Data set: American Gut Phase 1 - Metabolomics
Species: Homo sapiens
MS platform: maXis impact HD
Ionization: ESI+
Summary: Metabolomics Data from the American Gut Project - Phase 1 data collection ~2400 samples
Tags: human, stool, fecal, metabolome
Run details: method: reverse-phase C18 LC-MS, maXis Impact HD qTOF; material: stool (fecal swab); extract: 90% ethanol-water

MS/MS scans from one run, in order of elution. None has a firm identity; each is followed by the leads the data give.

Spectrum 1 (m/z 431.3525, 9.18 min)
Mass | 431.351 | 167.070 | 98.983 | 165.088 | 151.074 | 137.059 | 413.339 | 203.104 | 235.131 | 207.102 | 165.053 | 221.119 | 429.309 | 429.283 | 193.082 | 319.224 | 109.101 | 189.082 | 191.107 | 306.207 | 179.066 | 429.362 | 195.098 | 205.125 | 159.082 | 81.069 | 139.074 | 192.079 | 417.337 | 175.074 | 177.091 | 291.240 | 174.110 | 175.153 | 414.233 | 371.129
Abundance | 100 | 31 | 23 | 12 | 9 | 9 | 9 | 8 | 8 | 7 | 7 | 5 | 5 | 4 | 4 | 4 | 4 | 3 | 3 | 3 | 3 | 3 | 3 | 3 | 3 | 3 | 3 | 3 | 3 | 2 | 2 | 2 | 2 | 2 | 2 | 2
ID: Best ion formula, uncertain: C28H47O3+. This scan alone may not settle the call.

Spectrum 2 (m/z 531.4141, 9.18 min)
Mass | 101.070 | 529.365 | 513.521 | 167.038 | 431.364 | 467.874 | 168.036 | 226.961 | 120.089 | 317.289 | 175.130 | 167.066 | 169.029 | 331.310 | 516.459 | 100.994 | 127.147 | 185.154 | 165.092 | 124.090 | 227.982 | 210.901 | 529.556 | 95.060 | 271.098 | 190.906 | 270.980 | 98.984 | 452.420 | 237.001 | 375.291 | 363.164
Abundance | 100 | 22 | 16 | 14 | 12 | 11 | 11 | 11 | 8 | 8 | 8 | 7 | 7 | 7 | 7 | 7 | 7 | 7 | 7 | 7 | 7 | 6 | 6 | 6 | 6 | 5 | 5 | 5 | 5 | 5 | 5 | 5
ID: Fragments with one fitting formula: 101.070 C4H9N2O+, 95.060 C5H7N2+. No confident formula. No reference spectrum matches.

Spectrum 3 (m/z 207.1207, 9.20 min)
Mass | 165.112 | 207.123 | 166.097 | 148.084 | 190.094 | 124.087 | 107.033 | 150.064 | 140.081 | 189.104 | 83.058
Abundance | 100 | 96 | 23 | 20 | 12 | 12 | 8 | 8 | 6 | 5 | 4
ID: Neutral losses: NH3 to 190.094. Fragments with one fitting formula: 107.033 C3H7O4+. Tentative formulas, best first: C8H16N4NaO+, score 0.12. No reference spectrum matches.

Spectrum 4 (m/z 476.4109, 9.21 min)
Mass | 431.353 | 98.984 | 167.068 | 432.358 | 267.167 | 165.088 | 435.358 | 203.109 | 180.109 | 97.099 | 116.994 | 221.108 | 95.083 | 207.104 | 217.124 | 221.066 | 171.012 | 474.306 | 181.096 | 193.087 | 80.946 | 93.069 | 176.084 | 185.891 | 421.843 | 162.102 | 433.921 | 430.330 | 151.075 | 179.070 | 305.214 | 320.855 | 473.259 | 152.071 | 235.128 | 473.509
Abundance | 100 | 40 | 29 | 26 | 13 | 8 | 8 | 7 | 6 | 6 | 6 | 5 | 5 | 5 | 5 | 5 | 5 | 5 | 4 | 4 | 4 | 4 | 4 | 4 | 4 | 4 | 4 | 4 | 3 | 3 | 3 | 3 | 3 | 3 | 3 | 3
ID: Best ion formula, uncertain: C30H54NO3+. This scan alone may not settle the call.

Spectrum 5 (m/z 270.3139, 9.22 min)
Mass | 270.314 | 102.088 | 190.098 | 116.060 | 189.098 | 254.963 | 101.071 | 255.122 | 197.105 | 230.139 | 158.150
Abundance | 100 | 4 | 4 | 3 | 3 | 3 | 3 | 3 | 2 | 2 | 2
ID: Best ion formula, uncertain: C18H40N+. This scan alone may not settle the call.

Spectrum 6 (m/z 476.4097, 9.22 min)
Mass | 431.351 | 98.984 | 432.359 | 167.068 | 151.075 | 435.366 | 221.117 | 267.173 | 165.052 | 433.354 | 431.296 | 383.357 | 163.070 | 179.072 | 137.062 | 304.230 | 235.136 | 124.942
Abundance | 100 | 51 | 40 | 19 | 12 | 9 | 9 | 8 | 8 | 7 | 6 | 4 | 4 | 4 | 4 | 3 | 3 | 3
ann | C28H47O3+ | - | C28H48O3+• | - | C9H11O2+ | - | C13H17O3+ | - | - | - | - | - | - | - | - | - | - | -
ID: Best ion formula, uncertain: C30H54NO3+. This scan alone may not settle the call. Confidence 0.76.

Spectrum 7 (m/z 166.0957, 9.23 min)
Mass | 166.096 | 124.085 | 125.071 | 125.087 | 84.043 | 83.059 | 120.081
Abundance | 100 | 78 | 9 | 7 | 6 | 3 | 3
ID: Neutral losses: C2H2O to 124.085. Fragments with one fitting formula: 125.071 C6H9N2O+, 84.043 C4H6NO+. No confident formula. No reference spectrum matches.

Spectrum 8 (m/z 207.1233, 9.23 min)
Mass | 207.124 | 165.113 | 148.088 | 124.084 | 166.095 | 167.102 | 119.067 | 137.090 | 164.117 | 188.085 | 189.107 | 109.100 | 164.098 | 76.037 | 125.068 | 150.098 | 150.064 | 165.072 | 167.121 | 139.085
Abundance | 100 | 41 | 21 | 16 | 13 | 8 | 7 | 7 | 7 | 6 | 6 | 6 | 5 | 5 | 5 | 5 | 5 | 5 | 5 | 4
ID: The ion is C10H15N4O+. This scan alone may not settle the call.

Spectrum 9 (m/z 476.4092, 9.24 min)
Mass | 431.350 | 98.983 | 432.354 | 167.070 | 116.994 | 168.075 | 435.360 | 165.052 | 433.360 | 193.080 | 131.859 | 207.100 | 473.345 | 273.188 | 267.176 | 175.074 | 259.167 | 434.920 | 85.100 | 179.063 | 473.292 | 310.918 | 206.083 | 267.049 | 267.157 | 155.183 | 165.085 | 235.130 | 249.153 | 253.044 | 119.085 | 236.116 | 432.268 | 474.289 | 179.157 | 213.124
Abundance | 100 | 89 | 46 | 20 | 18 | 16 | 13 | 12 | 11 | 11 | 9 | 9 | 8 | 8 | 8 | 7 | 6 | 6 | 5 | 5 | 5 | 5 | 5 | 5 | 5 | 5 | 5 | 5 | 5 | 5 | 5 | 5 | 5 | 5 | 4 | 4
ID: Best ion formula, uncertain: C30H54NO3+. Some main peaks are unassigned, so the spectrum may be mixed.

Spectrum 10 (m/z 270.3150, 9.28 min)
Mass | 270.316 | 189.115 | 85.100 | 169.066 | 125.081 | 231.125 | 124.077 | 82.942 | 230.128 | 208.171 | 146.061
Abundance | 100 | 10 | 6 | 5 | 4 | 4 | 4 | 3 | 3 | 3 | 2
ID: Best ion formula, uncertain: C18H40N+.

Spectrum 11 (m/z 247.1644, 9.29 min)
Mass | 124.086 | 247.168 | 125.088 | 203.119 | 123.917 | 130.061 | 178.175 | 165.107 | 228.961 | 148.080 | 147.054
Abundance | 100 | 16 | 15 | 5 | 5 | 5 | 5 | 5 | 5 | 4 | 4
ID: Best ion formula, uncertain: C11H23N2O4+. This scan alone may not settle the call. Some main peaks are unassigned, so the spectrum may be mixed.

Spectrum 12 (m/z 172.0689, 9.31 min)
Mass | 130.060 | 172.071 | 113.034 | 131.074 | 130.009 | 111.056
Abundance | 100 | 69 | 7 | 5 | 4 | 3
ann | C4H8N3O2+ | C6H10N3O3+ (precursor) | C4H5N2O2+ | - | - | -
ID: Best ion formula, uncertain: C6H10N3O3+. Confidence 0.67.

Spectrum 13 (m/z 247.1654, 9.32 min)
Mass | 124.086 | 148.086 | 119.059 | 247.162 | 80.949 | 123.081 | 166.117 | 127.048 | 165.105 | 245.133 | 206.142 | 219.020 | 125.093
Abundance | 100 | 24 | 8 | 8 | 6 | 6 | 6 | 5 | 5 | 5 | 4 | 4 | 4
ann | C6H10N3+ | C8H10N3+ | - | - | - | - | - | - | - | - | - | - | -
ID: Best ion formula, uncertain: C12H19N6+. This scan alone may not settle the call. Confidence 0.87.

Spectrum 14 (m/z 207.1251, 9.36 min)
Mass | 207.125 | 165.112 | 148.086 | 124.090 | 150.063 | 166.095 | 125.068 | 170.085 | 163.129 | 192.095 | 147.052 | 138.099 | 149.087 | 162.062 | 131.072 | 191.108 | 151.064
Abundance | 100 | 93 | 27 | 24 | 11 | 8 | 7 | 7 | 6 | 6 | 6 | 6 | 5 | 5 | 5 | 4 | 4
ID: Fragments with one fitting formula: 148.086 C8H10N3+. No confident formula. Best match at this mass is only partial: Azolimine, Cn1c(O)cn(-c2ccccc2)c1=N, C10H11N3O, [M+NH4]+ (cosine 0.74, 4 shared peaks).

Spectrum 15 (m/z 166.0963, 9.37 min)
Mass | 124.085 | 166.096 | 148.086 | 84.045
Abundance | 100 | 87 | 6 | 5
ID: Best ion formula, uncertain: C8H12N3O+. This scan alone may not settle the call. Some main peaks are unassigned, so the spectrum may be mixed.
